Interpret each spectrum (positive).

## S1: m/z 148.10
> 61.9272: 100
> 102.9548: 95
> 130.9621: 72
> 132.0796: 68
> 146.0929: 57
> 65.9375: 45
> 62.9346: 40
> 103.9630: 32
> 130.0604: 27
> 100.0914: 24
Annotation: Reads as inorganic or metal-containing ion. Confidence 0.80. Eluted at 1024 s.

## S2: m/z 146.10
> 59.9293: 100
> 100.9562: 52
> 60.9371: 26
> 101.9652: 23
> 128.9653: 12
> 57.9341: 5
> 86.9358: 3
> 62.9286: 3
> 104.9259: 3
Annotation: Reads as inorganic or metal-containing ion. Confidence 0.80. Eluted at 1024 s.

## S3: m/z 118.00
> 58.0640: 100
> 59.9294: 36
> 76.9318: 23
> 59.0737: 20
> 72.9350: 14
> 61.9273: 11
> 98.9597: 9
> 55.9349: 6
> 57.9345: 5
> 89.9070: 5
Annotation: Reads as inorganic or metal-containing ion. A better scan would help confirm this. Confidence 0.78. Eluted at 1025 s.

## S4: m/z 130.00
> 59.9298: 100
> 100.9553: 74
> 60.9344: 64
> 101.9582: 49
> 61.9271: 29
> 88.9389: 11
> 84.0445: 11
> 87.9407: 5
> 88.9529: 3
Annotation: Reads as inorganic or metal-containing ion. Confidence 0.80. Eluted at 1025 s.

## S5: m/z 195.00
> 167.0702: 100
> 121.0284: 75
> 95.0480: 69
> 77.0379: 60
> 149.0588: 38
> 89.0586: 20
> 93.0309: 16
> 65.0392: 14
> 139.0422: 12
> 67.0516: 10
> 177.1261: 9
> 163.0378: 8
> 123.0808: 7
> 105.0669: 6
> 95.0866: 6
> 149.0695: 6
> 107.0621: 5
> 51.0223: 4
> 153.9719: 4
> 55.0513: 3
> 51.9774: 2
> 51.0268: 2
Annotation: No confident formula. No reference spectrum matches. Eluted at 1025 s.

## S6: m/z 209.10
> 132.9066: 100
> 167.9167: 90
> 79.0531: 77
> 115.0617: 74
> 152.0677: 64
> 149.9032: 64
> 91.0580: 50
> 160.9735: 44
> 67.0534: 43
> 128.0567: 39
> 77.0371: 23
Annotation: Reads as inorganic or metal-containing ion. A better scan would help confirm this. Confidence 0.78. Eluted at 1025 s.

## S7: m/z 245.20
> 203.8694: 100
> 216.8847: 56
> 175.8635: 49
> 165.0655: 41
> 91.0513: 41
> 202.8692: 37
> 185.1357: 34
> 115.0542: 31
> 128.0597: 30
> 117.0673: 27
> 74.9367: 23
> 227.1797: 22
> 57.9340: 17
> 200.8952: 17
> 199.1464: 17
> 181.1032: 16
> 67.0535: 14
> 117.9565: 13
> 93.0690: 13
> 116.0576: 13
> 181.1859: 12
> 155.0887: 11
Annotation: Reads as inorganic or metal-containing ion. A better scan would help confirm this. Confidence 0.78. Eluted at 1025 s.

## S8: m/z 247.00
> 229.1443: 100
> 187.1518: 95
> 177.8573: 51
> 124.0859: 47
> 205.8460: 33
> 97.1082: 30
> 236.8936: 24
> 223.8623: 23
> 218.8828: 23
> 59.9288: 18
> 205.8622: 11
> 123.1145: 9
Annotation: Reads as inorganic or metal-containing ion. A better scan would help confirm this. Confidence 0.78. Eluted at 1025 s.

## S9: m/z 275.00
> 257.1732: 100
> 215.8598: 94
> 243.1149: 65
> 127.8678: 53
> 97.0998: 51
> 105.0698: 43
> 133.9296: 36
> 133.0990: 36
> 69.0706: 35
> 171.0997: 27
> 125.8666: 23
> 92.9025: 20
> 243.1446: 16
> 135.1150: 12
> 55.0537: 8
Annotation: Reads as inorganic or metal-containing ion. A better scan would help confirm this. Confidence 0.78. Eluted at 1025 s.

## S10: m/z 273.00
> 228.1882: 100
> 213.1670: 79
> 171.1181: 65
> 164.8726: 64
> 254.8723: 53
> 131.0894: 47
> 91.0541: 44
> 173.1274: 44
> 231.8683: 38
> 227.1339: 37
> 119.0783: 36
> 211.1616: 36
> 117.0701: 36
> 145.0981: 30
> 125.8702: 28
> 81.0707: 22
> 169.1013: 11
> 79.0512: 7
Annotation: Reads as inorganic or metal-containing ion. A better scan would help confirm this. Confidence 0.78. Eluted at 1026 s.

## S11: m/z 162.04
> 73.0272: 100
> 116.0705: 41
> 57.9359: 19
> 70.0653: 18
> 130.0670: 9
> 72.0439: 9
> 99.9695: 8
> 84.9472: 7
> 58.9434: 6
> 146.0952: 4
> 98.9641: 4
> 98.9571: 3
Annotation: No confident formula. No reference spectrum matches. Eluted at 1026 s.

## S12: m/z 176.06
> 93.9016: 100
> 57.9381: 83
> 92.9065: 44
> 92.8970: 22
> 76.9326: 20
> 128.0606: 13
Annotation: Reads as inorganic or metal-containing ion. A better scan would help confirm this. Confidence 0.78. Eluted at 1026 s.

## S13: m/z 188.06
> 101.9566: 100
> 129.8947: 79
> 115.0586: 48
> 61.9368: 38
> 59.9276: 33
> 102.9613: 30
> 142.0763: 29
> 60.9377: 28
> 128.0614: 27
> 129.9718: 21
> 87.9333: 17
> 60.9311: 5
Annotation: Reads as inorganic or metal-containing ion. A better scan would help confirm this. Confidence 0.78. Eluted at 1026 s.

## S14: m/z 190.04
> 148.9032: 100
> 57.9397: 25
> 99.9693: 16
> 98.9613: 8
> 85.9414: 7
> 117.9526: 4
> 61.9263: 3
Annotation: Reads as inorganic or metal-containing ion. A better scan would help confirm this. Confidence 0.78. Eluted at 1026 s.

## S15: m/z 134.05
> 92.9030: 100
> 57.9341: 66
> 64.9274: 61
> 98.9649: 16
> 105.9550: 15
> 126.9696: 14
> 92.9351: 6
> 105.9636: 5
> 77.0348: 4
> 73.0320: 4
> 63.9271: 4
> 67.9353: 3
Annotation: Reads as inorganic or metal-containing ion. Confidence 0.80. Eluted at 1026 s.

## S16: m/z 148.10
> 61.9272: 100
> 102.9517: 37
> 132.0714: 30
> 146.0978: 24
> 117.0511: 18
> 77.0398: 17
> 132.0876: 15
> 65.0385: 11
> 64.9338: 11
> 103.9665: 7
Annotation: Reads as inorganic or metal-containing ion. A better scan would help confirm this. Confidence 0.78. Eluted at 1026 s.

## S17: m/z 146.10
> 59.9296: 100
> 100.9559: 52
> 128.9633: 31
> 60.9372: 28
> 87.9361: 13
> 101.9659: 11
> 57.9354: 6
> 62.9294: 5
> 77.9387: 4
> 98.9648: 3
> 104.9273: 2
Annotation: Reads as inorganic or metal-containing ion. Confidence 0.80. Eluted at 1027 s.

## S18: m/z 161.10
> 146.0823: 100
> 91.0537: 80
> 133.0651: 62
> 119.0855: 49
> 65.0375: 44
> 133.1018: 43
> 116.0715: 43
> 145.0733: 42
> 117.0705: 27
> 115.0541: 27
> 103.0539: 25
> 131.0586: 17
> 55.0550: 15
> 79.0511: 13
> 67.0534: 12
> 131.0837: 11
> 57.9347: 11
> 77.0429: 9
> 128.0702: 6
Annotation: No confident formula. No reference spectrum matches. Eluted at 1027 s.

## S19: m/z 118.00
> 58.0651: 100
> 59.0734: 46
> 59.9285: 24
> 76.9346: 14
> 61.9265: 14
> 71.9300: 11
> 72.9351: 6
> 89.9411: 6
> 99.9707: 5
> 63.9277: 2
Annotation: Reads as inorganic or metal-containing ion. A better scan would help confirm this. Confidence 0.78. Eluted at 1027 s.

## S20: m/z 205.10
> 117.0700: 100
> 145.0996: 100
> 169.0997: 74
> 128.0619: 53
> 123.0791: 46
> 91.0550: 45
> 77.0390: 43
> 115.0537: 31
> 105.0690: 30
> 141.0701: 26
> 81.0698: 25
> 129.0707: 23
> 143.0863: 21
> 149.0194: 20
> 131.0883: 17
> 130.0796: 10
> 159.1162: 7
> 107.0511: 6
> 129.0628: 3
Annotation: Small ions: 141.0701 C11H9+, 117.0700 C9H9+, 81.0698 C6H9+, 77.0390 C6H5+. No confident formula. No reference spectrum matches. Eluted at 1027 s.

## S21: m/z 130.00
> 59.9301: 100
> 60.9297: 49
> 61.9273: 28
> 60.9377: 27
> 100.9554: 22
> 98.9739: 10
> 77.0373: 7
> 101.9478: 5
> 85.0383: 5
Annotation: Reads as inorganic or metal-containing ion. Confidence 0.80. Eluted at 1027 s.

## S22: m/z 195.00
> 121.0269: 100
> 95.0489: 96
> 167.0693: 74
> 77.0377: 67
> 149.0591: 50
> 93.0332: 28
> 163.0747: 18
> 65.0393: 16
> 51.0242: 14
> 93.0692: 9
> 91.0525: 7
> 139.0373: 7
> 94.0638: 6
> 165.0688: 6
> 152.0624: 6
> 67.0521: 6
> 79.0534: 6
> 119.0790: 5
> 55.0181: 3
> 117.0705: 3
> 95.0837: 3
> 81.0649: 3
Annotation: No confident formula. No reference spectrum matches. Eluted at 1028 s.

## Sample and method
Sample origin: Mus musculus
MS platform: ABI Sciex 5600 TripleTOF
This injection: treatment: none (chow diet); genotype: wild type; material: serum; chromatography: Reversed phase; ACQUITY UPLC BEH C18 (100 x 2.1mm,1.7um)
Project: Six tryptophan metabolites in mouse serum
